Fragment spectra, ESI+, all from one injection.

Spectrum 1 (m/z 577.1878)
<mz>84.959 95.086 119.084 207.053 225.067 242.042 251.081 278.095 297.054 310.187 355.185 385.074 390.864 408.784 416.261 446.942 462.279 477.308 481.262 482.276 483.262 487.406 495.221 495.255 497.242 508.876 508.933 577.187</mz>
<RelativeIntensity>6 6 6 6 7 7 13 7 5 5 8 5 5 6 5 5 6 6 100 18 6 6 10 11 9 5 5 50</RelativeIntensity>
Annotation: Small ions: 119.084 C9H11+, 95.086 C7H11+. No formula scored well. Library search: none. Retention time: 147 s.

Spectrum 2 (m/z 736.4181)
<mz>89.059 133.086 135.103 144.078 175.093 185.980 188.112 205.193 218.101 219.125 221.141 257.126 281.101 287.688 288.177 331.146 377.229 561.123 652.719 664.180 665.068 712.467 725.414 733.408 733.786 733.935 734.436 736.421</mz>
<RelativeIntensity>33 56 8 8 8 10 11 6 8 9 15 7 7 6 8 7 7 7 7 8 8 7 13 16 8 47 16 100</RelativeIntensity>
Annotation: Small ions: 89.059 C4H9O2+. Often a marker: 89.059 (polyethylene glycol unit); isomers are possible. No formula scored well. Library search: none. Retention time: 222 s.

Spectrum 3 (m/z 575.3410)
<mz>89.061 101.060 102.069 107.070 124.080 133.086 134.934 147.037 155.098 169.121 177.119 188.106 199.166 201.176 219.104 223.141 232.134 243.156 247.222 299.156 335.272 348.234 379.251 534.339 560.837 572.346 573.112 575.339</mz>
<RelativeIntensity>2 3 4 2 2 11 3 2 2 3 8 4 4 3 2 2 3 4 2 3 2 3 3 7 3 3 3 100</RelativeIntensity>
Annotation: Best ion formula, uncertain: C29H51O11+. This scan alone may not settle the call. Retention time: 360 s.

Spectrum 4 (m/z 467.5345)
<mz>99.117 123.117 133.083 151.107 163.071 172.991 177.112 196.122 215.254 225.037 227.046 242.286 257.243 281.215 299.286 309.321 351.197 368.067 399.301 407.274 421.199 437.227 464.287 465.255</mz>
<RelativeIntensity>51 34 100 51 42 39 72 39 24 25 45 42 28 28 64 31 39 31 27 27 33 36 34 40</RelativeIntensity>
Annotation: Small ions: 151.107 C5H15N2O3+, 123.117 C9H15+, 99.117 C7H15+. No formula scored well. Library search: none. Retention time: 563 s.

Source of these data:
Organism or sample type: Homo sapiens
Mass spectrometer: maXis
Study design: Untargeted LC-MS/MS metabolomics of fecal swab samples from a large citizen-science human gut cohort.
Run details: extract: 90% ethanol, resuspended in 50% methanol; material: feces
Dataset: AmericanGut3K dataset
